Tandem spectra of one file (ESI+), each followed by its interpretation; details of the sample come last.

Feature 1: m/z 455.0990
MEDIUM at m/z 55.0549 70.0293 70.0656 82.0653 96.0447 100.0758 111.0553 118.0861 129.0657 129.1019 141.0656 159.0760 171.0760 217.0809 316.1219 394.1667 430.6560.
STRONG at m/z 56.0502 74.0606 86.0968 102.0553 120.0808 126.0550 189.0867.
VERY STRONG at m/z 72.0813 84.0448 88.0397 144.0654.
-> Low-mass fragments fit 120.0808 C8H10N+, 118.0861 C5H12NO2+, 102.0553 C4H8NO2+, 88.0397 C3H6NO2+, 86.0968 C5H12N+, 84.0448 C4H6NO+, 82.0653 C5H8N+, 74.0606 C3H8NO+, 72.0813 C4H10N+, 70.0656 C4H8N+, 70.0293 C3H4NO+, 56.0502 C3H6N+, 55.0549 C4H7+. Retention time: 3.6 min.

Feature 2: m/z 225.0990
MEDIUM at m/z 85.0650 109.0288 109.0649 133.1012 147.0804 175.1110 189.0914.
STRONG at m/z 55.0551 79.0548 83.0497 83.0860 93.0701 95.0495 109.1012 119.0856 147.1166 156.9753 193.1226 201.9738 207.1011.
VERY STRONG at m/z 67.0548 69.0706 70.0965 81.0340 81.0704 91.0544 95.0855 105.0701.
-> Candidate ion formulas, none certain: C9H13N4O3+ (74% of fragment height). Low-mass fragments fit 119.0856 C9H11+, 109.1012 C8H13+, 105.0701 C8H9+, 93.0701 C7H9+, 91.0544 C7H7+, 83.0860 C6H11+, 81.0704 C6H9+, 79.0548 C6H7+, 69.0706 C5H9+, 67.0548 C5H7+, 55.0551 C4H7+. Retention time: 3.6 min.

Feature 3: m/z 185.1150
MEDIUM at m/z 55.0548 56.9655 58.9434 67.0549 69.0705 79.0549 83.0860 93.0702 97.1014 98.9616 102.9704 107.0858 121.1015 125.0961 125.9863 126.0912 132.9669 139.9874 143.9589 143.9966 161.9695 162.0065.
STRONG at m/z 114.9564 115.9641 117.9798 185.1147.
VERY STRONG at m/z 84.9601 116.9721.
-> Likely inorganic or metal-containing ion. This scan alone may not settle the call. Retention time: 3.6 min.

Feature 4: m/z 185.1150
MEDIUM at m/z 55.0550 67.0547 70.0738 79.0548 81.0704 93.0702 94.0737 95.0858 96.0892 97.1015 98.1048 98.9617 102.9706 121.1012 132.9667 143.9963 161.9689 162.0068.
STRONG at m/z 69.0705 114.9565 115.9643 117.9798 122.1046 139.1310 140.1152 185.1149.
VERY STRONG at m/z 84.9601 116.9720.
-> Likely inorganic or metal-containing ion. This scan alone may not settle the call. Retention time: 3.7 min.

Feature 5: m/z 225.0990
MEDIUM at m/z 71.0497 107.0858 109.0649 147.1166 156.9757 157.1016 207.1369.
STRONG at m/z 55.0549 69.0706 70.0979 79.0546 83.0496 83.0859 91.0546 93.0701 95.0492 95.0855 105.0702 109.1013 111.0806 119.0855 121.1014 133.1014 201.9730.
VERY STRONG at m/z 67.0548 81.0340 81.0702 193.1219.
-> Low-mass fragments fit 157.1016 C12H13+, 133.1014 C10H13+, 121.1014 C9H13+, 109.1013 C8H13+, 107.0858 C8H11+, 105.0702 C8H9+, 95.0855 C7H11+, 93.0701 C7H9+, 91.0546 C7H7+, 83.0859 C6H11+, 81.0702 C6H9+, 79.0546 C6H7+, 69.0706 C5H9+, 67.0548 C5H7+, 55.0549 C4H7+. Retention time: 3.6 min.

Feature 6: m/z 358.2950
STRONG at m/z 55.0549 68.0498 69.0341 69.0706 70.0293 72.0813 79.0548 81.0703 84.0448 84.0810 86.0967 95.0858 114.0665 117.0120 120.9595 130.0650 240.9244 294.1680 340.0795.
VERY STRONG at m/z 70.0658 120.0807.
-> Tentative composition C20H40NO4+. Retention time: 3.6 min.
Assigned peaks: 55.0549: C4H7+ | 68.0498: C4H6N+ | 69.0341: C4H5O+ | 69.0706: C5H9+ | 70.0293: C3H4NO+ | 70.0658: C4H8N+ | 72.0813: C4H10N+ | 79.0548: C6H7+ | 81.0703: C6H9+ | 84.0448: C4H6NO+ | 84.0810: C5H10N+ | 86.0967: C5H12N+ | 95.0858: C7H11+ | 120.0807: C8H10N+ | 130.0650: C9H8N+

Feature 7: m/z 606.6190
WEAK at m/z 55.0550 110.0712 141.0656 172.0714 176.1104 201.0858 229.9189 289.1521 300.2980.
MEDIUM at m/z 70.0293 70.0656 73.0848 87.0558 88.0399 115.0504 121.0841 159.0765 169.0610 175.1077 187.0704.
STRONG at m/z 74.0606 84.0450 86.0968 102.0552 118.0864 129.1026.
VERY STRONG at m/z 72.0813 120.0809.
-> Candidate ion formulas, none certain: C40H80NO2+ (62% of fragment height). If C40H80NO2+: fragment formulas: 120.0809 C8H10N+, 118.0864 C5H12NO2+, 102.0552 C4H8NO2+, 88.0399 C3H6NO2+, 86.0968 C5H12N+, 84.0450 C4H6NO+, 74.0606 C3H8NO+, 72.0813 C4H10N+, 70.0656 C4H8N+, 70.0293 C3H4NO+, 55.0550 C4H7+. Retention time: 3.7 min.

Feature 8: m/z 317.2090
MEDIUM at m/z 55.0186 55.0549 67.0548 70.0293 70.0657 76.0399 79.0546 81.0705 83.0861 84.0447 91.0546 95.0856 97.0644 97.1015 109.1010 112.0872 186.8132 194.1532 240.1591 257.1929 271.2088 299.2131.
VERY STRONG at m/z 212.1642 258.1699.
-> Low-mass fragments fit 97.1015 C7H13+, 95.0856 C7H11+, 91.0546 C7H7+, 84.0447 C4H6NO+, 83.0861 C6H11+, 81.0705 C6H9+, 79.0546 C6H7+, 76.0399 C2H6NO2+, 70.0657 C4H8N+, 70.0293 C3H4NO+, 67.0548 C5H7+, 55.0549 C4H7+, 55.0186 C3H3O+. Retention time: 3.7 min.

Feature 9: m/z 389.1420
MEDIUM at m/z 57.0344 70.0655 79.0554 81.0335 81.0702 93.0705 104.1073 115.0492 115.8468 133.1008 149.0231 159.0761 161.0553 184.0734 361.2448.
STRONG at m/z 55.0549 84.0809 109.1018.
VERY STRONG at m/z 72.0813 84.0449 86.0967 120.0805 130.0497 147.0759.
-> Low-mass fragments fit 147.0759 C5H11N2O3+, 115.0492 C4H7N2O2+, 109.1018 C8H13+, 104.1073 C5H14NO+, 93.0705 C7H9+, 86.0967 C5H12N+, 84.0809 C5H10N+, 84.0449 C4H6NO+, 81.0702 C6H9+, 79.0554 C6H7+, 72.0813 C4H10N+, 70.0655 C4H8N+, 57.0344 C3H5O+, 55.0549 C4H7+. Retention time: 3.6 min.

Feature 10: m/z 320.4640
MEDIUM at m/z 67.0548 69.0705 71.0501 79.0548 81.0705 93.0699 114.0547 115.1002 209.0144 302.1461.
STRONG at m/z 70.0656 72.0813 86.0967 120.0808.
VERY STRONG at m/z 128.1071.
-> Low-mass fragments fit 93.0699 C7H9+, 86.0967 C5H12N+, 81.0705 C6H9+, 79.0548 C6H7+, 72.0813 C4H10N+, 70.0656 C4H8N+, 69.0705 C5H9+, 67.0548 C5H7+. Retention time: 3.7 min.

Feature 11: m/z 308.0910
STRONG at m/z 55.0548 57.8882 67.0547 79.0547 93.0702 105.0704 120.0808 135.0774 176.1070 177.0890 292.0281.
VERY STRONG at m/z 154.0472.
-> Candidate ion formulas, none certain: C10H18N3O6S+ (78% of fragment height). Low-mass fragments fit 105.0704 C8H9+, 93.0702 C7H9+, 79.0547 C6H7+, 67.0547 C5H7+, 55.0548 C4H7+. Retention time: 3.6 min.

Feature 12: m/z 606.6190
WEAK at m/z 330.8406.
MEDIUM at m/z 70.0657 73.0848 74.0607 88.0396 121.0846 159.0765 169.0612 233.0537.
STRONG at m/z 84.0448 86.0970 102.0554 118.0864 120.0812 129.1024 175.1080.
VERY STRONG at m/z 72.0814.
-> Candidate ion formulas, none certain: C40H80NO2+ (64% of fragment height). If C40H80NO2+: peaks explained: 120.0812 C8H10N+, 118.0864 C5H12NO2+, 102.0554 C4H8NO2+, 88.0396 C3H6NO2+, 86.0970 C5H12N+, 84.0448 C4H6NO+, 74.0607 C3H8NO+, 72.0814 C4H10N+, 70.0657 C4H8N+. Retention time: 3.6 min.

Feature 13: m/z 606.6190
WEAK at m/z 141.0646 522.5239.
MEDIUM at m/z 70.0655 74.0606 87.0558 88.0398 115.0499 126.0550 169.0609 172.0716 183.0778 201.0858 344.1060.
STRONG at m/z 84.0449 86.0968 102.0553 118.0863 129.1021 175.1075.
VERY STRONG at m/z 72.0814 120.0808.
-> Candidate ion formulas, none certain: C40H80NO2+ (66% of fragment height). Low-mass fragments fit 120.0808 C8H10N+, 118.0863 C5H12NO2+, 102.0553 C4H8NO2+, 88.0398 C3H6NO2+, 87.0558 C3H7N2O+, 86.0968 C5H12N+, 84.0449 C4H6NO+, 74.0606 C3H8NO+, 72.0814 C4H10N+, 70.0655 C4H8N+. Retention time: 3.7 min.

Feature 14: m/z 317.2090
MEDIUM at m/z 58.0658 68.0504 79.0547 81.0703 83.0861 93.0704 95.0856 104.1068 105.0703 132.1017 222.1114.
STRONG at m/z 55.0550 67.0547 70.0657 86.0967 97.1016 112.0869 125.0958 257.1930 267.1338.
VERY STRONG at m/z 70.0294 84.0812 87.0556 88.0397 133.0608 212.1644 258.1697 268.1178.
-> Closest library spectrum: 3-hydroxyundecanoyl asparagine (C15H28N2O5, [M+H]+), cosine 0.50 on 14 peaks; too weak to name it. Low-mass fragments fit 105.0703 C8H9+, 104.1068 C5H14NO+, 97.1016 C7H13+, 95.0856 C7H11+, 93.0704 C7H9+, 88.0397 C3H6NO2+, 87.0556 C3H7N2O+, 86.0967 C5H12N+, 84.0812 C5H10N+, 83.0861 C6H11+, 81.0703 C6H9+, 79.0547 C6H7+, 70.0657 C4H8N+, 70.0294 C3H4NO+, 68.0504 C4H6N+, 67.0547 C5H7+, 58.0658 C3H8N+, 55.0550 C4H7+. Retention time: 3.7 min.

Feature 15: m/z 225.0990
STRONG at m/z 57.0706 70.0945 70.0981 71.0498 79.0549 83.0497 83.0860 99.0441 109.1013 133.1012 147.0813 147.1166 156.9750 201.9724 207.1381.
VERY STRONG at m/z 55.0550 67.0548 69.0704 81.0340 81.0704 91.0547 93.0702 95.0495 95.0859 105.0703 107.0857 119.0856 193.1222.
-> Candidate ion formulas, none certain: C9H13N4O3+ (83% of fragment height). Low-mass fragments fit 119.0856 C9H11+, 109.1013 C8H13+, 107.0857 C8H11+, 105.0703 C8H9+, 95.0859 C7H11+, 93.0702 C7H9+, 91.0547 C7H7+, 83.0860 C6H11+, 81.0704 C6H9+, 79.0549 C6H7+, 69.0704 C5H9+, 67.0548 C5H7+, 57.0706 C4H9+, 55.0550 C4H7+. Retention time: 3.7 min.

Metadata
Organism or sample type: Papio
Instrument: Q Exactive
Preparation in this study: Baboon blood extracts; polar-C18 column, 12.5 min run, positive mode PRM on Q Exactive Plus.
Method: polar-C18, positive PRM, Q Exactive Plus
Material: blood
Dataset: Massive UTEP BB Pos PRM 04192019
